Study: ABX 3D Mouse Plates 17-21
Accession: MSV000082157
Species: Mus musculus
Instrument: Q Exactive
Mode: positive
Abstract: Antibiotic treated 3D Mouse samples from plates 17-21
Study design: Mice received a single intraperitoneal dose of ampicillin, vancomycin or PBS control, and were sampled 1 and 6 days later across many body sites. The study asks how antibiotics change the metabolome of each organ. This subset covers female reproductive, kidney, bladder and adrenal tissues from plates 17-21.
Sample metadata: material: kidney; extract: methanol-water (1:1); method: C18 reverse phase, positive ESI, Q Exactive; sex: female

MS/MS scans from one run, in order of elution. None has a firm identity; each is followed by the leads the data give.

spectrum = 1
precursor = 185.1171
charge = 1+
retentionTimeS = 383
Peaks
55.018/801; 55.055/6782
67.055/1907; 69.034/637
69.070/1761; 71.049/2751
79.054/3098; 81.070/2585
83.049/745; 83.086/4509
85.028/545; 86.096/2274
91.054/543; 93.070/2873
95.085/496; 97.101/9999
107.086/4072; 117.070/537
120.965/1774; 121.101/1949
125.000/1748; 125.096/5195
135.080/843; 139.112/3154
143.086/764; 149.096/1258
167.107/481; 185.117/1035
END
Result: Precursor loses 2 H2O to 149.096, CH2O2 to 139.112, C2H4O2 to 125.096, CH2O2 + H2O to 121.101. Fragments with one fitting formula: 139.112 C9H15O+, 125.096 C8H13O+, 121.101 C9H13+, 107.086 C8H11+, 97.101 C7H13+, 93.070 C7H9+, 85.028 C4H5O2+, 83.086 C6H11+, 83.049 C5H7O+, 81.070 C6H9+, 79.054 C6H7+, 71.049 C4H7O+, 69.070 C5H9+, 69.034 C4H5O+, 67.055 C5H7+, 55.055 C4H7+, 55.018 C3H3O+.

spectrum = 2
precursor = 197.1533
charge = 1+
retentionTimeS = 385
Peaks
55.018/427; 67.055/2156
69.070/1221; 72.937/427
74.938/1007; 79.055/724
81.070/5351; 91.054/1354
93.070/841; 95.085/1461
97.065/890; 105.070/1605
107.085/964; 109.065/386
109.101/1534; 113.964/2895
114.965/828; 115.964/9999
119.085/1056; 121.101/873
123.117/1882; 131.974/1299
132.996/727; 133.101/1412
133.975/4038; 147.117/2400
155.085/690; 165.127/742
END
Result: Ion formula C12H21O2+; adduct and structure open. Estimated probability 0.98.
Peak assignments: m/z 55.018 C3H3O+; m/z 67.055 C5H7+; m/z 69.070 C5H9+; m/z 79.055 C6H7+; m/z 81.070 C6H9+; m/z 91.054 C7H7+; m/z 93.070 C7H9+; m/z 95.085 C7H11+; m/z 97.065 C6H9O+; m/z 105.070 C8H9+ loss of C4H12O2; m/z 107.085 C8H11+ loss of C4H10O2; m/z 109.101 C8H13+ loss of C4H8O2; m/z 119.085 C9H11+ loss of C3H10O2; m/z 121.101 C9H13+ loss of C3H8O2; m/z 123.117 C9H15+ loss of C3H6O2; m/z 133.101 C10H13+ loss of C2H8O2; m/z 147.117 C11H15+ loss of CH6O2; m/z 165.127 C11H17O+ loss of CH4O

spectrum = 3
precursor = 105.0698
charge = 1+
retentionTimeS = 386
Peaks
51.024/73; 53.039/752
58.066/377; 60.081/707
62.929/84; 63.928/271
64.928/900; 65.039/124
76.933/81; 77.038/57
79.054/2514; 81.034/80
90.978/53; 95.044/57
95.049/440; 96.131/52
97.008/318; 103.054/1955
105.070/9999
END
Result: Ion formula C8H9+; adduct and structure open.

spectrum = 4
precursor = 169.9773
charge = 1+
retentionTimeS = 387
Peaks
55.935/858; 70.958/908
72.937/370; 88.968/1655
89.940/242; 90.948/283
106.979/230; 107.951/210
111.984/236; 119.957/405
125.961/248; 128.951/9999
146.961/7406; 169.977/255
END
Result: Likely inorganic or metal-containing ion. Estimated probability 0.80.

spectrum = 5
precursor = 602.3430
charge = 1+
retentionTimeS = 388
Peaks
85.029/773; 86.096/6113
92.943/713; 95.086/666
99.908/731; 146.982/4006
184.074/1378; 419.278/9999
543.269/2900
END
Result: Tentatively the lipid PC 20:1;O (C28H54NO9P, [M+Na]+). Estimated probability 0.68.
Peak assignments: m/z 85.029 C4H5O2+; m/z 86.096 C5H12N+; m/z 95.086 C7H11+; m/z 146.982 C2H5NaO4P+; m/z 543.269 C25H45NaO9P+ loss of C3H9N

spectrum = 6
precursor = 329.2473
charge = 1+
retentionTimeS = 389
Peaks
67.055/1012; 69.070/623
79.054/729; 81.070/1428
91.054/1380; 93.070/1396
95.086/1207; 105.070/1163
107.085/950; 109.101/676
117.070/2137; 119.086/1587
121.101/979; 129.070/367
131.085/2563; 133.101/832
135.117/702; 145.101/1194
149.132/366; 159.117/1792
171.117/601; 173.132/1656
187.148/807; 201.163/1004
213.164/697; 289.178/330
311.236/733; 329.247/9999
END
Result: Likely the lipid FA 22:5;O (C22H34O3, [M+H-H2O]+). Estimated probability 0.84.
Peak assignments: m/z 67.055 C5H7+; m/z 69.070 C5H9+; m/z 79.054 C6H7+; m/z 81.070 C6H9+; m/z 91.054 C7H7+; m/z 93.070 C7H9+; m/z 95.086 C7H11+; m/z 105.070 C8H9+; m/z 107.085 C8H11+; m/z 109.101 C8H13+; m/z 117.070 C9H9+; m/z 119.086 C9H11+; m/z 121.101 C9H13+; m/z 129.070 C10H9+; m/z 131.085 C10H11+; m/z 133.101 C10H13+; m/z 135.117 C10H15+; m/z 145.101 C11H13+; m/z 149.132 C11H17+; m/z 159.117 C12H15+; m/z 171.117 C13H15+; m/z 173.132 C13H17+; m/z 187.148 C14H19+; m/z 201.163 C15H21+; m/z 213.164 C16H21+; m/z 329.247 C22H33O2+ precursor

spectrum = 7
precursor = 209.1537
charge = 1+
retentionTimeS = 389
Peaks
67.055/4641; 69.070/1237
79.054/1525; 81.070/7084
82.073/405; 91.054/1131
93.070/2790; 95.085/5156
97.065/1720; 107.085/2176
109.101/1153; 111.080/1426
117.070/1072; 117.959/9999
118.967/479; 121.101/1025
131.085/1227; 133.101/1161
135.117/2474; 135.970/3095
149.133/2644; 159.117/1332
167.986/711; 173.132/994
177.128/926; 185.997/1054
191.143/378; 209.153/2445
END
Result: Ion formula C13H21O2+; adduct and structure open. Estimated probability 1.00.
Peak assignments: m/z 67.055 C5H7+; m/z 69.070 C5H9+; m/z 79.054 C6H7+; m/z 81.070 C6H9+; m/z 91.054 C7H7+; m/z 93.070 C7H9+; m/z 95.085 C7H11+; m/z 97.065 C6H9O+; m/z 107.085 C8H11+; m/z 109.101 C8H13+; m/z 111.080 C7H11O+ loss of C6H10O; m/z 121.101 C9H13+ loss of C4H8O2; m/z 131.085 C10H11+ loss of C3H10O2; m/z 133.101 C10H13+ loss of C3H8O2; m/z 135.117 C10H15+ loss of C3H6O2; m/z 149.133 C11H17+ loss of C2H4O2; m/z 159.117 C12H15+ loss of CH6O2; m/z 173.132 C13H17+ loss of 2 H2O; m/z 177.128 C12H17O+ loss of CH4O; m/z 209.153 C13H21O2+ precursor

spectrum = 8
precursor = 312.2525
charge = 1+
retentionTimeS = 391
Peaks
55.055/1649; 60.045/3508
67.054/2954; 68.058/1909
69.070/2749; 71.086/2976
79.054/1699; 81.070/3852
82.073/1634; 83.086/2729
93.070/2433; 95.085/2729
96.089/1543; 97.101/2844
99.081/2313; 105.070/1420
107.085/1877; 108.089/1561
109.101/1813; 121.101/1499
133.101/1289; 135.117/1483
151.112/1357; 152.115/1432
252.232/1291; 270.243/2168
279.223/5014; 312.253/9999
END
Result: Ion formula probably C18H34NO3+. Estimated probability 0.60.
Peak assignments: m/z 55.055 C4H7+; m/z 60.045 C2H6NO+; m/z 67.054 C5H7+; m/z 69.070 C5H9+; m/z 71.086 C5H11+; m/z 79.054 C6H7+; m/z 81.070 C6H9+; m/z 83.086 C6H11+; m/z 93.070 C7H9+; m/z 95.085 C7H11+; m/z 97.101 C7H13+; m/z 99.081 C6H11O+; m/z 105.070 C8H9+; m/z 107.085 C8H11+; m/z 109.101 C8H13+; m/z 121.101 C9H13+; m/z 133.101 C10H13+; m/z 135.117 C10H15+; m/z 151.112 C10H15O+; m/z 252.232 C16H30NO+ loss of C2H4O2; m/z 270.243 C16H32NO2+ loss of C2H2O; m/z 312.253 C18H34NO3+ precursor

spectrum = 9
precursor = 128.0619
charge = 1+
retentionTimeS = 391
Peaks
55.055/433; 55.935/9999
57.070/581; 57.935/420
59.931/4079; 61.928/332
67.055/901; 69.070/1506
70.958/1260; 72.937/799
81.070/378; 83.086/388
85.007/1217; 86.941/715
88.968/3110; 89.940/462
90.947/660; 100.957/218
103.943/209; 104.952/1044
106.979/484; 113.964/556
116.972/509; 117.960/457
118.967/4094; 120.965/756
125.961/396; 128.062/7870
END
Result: Fragments with one fitting formula: 67.055 C5H7+.

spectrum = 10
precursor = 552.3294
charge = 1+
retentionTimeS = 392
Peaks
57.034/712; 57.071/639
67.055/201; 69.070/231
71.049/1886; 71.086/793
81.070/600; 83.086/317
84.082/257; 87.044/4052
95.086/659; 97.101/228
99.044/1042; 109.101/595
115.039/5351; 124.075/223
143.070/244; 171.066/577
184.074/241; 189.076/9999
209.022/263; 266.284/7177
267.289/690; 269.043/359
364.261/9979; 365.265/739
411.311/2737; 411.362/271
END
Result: Ion formula probably C26H51NO9P+. Estimated probability 0.58.
Peak assignments: m/z 57.034 C3H5O+; m/z 57.071 C4H9+; m/z 71.049 C4H7O+; m/z 71.086 C5H11+; m/z 81.070 C6H9+; m/z 87.044 C4H7O2+; m/z 95.086 C7H11+; m/z 99.044 C5H7O2+; m/z 109.101 C8H13+; m/z 115.039 C5H7O3+; m/z 171.066 C8H11O4+; m/z 189.076 C8H13O5+; m/z 266.284 C18H36N+; m/z 364.261 C18H39NO4P+; m/z 411.311 C24H43O5+

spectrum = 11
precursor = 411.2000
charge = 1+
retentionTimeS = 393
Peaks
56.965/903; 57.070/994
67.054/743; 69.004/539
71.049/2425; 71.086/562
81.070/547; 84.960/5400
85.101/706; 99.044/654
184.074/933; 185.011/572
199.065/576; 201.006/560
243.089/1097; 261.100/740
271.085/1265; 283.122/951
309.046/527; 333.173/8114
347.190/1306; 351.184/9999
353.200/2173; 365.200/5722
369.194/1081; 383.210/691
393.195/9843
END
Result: Fragments with one fitting formula: 99.044 C5H7O2+, 85.101 C6H13+, 81.070 C6H9+, 71.086 C5H11+, 71.049 C4H7O+, 67.054 C5H7+, 57.070 C4H9+.

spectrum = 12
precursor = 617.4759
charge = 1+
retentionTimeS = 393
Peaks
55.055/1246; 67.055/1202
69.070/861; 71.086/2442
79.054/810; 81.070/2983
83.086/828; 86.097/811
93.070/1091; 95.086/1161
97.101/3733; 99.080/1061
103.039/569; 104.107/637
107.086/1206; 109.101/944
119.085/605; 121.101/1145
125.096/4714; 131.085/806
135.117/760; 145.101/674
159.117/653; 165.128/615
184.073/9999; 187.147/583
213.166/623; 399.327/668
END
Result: Fragments with one fitting formula: 165.128 C11H17O+, 145.101 C11H13+, 135.117 C10H15+, 131.085 C10H11+, 125.096 C8H13O+, 121.101 C9H13+, 119.085 C9H11+, 109.101 C8H13+, 107.086 C8H11+, 104.107 C5H14NO+, 103.039 C4H7O3+, 99.080 C6H11O+, 97.101 C7H13+, 95.086 C7H11+, 93.070 C7H9+, 86.097 C5H12N+, 83.086 C6H11+, 81.070 C6H9+, 79.054 C6H7+, 71.086 C5H11+, 69.070 C5H9+, 67.055 C5H7+.

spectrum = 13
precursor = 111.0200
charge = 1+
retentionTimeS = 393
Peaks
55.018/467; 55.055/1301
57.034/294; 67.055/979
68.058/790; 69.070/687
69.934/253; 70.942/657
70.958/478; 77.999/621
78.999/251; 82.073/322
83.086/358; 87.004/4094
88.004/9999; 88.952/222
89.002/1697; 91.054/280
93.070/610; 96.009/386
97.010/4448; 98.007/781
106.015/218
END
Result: Not annotated.

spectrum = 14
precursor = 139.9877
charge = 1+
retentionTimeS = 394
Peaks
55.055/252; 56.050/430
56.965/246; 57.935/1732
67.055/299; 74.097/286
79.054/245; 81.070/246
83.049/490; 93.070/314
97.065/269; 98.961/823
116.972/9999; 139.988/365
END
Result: Likely inorganic or metal-containing ion. This scan alone may not settle the call. Estimated probability 0.78.

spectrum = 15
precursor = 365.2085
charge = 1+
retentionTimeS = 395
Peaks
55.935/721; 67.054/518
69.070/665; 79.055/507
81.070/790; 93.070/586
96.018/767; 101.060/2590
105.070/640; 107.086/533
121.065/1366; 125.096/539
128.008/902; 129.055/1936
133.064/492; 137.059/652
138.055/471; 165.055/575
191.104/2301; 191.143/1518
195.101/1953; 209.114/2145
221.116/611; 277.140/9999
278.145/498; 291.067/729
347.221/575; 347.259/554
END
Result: Ion formula probably C22H30NaO3+. This scan alone may not settle the call. Estimated probability 0.69.
Chance of each structure for C22H30O3 [M+Na]+: megestrol, CC(=O)C1(O)CCC2C3C=C(C)C4=CC(=O)CCC4(C)C3CCC21C, p=0.21; something else, p=0.79
Peak assignments: m/z 67.054 C5H7+; m/z 69.070 C5H9+; m/z 79.055 C6H7+; m/z 81.070 C6H9+; m/z 93.070 C7H9+; m/z 101.060 C5H9O2+; m/z 105.070 C8H9+; m/z 107.086 C8H11+; m/z 121.065 C8H9O+; m/z 125.096 C8H13O+; m/z 129.055 C6H9O3+; m/z 133.064 C9H9O+; m/z 137.059 C8H9O2+; m/z 165.055 C9H9O3+; m/z 191.104 C10H16NaO2+; m/z 191.143 C13H19O+; m/z 195.101 C11H15O3+; m/z 209.114 C10H18NaO3+

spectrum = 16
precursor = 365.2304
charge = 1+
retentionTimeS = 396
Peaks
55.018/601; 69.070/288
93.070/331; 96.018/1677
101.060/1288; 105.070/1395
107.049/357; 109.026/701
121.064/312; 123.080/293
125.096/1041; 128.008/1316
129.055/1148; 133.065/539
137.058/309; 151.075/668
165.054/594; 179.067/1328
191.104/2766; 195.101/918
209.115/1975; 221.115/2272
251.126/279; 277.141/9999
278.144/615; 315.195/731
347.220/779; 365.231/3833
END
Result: Fragments with one fitting formula: 129.055 C6H9O3+, 125.096 C8H13O+, 105.070 C8H9+, 101.060 C5H9O2+, 55.018 C3H3O+. Tentative formulas, best first: C19H34NaO5+ (86% of fragment height).

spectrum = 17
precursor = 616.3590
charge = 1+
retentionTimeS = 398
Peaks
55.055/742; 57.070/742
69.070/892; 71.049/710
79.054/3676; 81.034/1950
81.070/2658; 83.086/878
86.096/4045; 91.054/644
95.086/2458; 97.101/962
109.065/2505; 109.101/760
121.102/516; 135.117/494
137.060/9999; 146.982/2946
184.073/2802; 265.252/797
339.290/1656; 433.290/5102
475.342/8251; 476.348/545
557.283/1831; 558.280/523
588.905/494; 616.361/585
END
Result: Ion formula C29H56NNaO9P+; adduct and structure open. Class: Glycerophospholipids. This scan alone may not settle the call. Estimated probability 0.92.
Peak assignments: m/z 55.055 C4H7+; m/z 57.070 C4H9+; m/z 69.070 C5H9+; m/z 71.049 C4H7O+; m/z 79.054 C6H7+; m/z 81.034 C5H5O+; m/z 81.070 C6H9+; m/z 83.086 C6H11+; m/z 86.096 C5H12N+; m/z 91.054 C7H7+; m/z 95.086 C7H11+; m/z 97.101 C7H13+; m/z 109.065 C7H9O+; m/z 109.101 C8H13+; m/z 121.102 C9H13+; m/z 135.117 C10H15+; m/z 137.060 C8H9O2+; m/z 146.982 C2H5NaO4P+; m/z 265.252 C18H33O+; m/z 339.290 C21H39O3+; m/z 557.283 C26H47NaO9P+ loss of C3H9N; m/z 558.280 C25H46NNaO9P+ loss of C4H10; m/z 616.361 C29H56NNaO9P+ precursor

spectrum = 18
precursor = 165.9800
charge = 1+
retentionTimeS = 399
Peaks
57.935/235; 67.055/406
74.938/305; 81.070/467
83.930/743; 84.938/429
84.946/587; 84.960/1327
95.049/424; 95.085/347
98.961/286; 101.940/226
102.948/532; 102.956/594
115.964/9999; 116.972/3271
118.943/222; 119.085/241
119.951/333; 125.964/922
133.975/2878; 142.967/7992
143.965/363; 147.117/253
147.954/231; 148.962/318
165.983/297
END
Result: Likely inorganic or metal-containing ion. Estimated probability 0.80.

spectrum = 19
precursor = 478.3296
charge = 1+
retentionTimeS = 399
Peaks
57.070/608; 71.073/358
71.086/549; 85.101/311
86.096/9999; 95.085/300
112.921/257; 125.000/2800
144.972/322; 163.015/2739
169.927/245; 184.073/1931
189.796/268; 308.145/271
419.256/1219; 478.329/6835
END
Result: Tentatively the lipid LPC 16:0 (C24H50NO7P, [M+H-H2O]+). Estimated probability 0.69.
Peak assignments: m/z 57.070 C4H9+; m/z 71.086 C5H11+; m/z 86.096 C5H12N+; m/z 125.000 C2H6O4P+; m/z 163.015 C5H8O4P+; m/z 184.073 C5H15NO4P+; m/z 419.256 C21H40O6P+ loss of C3H9N; m/z 478.329 C24H49NO6P+ precursor
